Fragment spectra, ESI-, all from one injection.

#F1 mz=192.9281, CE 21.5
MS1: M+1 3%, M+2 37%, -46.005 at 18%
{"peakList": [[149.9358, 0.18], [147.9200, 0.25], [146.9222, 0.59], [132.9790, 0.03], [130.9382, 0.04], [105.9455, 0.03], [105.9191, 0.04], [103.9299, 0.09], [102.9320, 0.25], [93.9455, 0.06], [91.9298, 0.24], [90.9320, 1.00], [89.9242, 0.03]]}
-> Likely inorganic or metal-containing ion. RT 7.0 min.

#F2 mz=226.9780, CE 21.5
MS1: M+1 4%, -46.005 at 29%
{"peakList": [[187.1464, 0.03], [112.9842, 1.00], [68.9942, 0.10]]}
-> Likely inorganic or metal-containing ion. RT 7.1 min.

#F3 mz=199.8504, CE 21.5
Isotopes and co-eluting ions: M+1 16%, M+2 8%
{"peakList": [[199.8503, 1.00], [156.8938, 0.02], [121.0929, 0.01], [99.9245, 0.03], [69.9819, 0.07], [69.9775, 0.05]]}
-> Likely inorganic or metal-containing ion. RT 7.1 min.

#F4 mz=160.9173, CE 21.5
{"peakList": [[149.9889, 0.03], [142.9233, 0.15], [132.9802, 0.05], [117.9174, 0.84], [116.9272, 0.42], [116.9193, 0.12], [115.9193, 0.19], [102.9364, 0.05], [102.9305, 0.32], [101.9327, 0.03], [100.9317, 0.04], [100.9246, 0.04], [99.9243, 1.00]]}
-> Likely inorganic or metal-containing ion. The spectrum may be mixed. RT 7.1 min.

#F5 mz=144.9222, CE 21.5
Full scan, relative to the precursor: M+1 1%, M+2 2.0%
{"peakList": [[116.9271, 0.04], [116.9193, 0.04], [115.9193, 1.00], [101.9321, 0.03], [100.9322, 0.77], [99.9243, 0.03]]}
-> Likely inorganic or metal-containing ion. RT 7.1 min.

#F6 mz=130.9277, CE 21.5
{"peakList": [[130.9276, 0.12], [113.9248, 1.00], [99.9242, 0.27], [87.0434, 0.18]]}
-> Likely inorganic or metal-containing ion. RT 7.1 min.

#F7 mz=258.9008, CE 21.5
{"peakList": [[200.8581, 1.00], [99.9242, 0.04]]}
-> Likely inorganic or metal-containing ion. A better scan would help confirm this. RT 7.1 min.

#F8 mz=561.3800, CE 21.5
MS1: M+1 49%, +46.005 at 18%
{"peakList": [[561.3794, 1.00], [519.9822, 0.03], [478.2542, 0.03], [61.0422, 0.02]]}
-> Best ion formula, uncertain: C33H53O7-. A better scan would help confirm this. RT 7.1 min.

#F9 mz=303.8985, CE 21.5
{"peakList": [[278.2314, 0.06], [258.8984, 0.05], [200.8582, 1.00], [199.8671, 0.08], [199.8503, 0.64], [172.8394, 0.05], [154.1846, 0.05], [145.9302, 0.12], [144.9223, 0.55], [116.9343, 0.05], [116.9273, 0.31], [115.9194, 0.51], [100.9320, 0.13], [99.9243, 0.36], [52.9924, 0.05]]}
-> Likely inorganic or metal-containing ion. RT 7.1 min.

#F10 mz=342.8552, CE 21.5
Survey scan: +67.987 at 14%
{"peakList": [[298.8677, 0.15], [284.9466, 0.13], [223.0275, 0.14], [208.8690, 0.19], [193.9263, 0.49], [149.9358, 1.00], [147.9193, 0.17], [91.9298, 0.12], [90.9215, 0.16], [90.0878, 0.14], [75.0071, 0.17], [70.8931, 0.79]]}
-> Likely inorganic or metal-containing ion. RT 7.1 min.

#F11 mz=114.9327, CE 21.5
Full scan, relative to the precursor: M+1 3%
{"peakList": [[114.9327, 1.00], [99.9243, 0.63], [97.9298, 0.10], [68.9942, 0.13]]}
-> Likely inorganic or metal-containing ion. A better scan would help confirm this. RT 7.1 min.

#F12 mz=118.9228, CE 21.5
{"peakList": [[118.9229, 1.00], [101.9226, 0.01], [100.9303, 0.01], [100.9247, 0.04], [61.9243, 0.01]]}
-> Likely inorganic or metal-containing ion. RT 7.1 min.

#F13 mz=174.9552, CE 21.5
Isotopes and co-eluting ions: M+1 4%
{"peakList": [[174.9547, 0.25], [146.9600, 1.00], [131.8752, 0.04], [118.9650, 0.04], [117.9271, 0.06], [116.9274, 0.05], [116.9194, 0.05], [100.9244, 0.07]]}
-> Likely inorganic or metal-containing ion. RT 7.0 min.

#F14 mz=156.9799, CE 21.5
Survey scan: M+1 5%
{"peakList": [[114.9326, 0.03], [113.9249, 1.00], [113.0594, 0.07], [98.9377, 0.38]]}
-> Likely inorganic or metal-containing ion. RT 7.1 min.

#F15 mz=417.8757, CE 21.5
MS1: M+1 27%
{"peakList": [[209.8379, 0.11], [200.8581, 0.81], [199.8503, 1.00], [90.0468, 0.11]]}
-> Likely inorganic or metal-containing ion. RT 7.0 min.

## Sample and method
Organism or sample type: Solanum lycopersicum
Instrument: Thermo Q Exactive Plus Orbitrap
Study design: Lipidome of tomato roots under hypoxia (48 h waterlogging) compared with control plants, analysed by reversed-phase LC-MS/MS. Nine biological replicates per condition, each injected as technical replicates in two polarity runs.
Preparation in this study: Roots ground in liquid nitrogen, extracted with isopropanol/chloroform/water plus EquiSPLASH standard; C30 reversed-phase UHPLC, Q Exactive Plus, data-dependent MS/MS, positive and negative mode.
Strain: Moneymaker
Material: roots
Treatment: hypoxia (48 h waterlogging)
Extract: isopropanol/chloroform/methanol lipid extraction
Method: C30 reversed phase, negative mode
Study: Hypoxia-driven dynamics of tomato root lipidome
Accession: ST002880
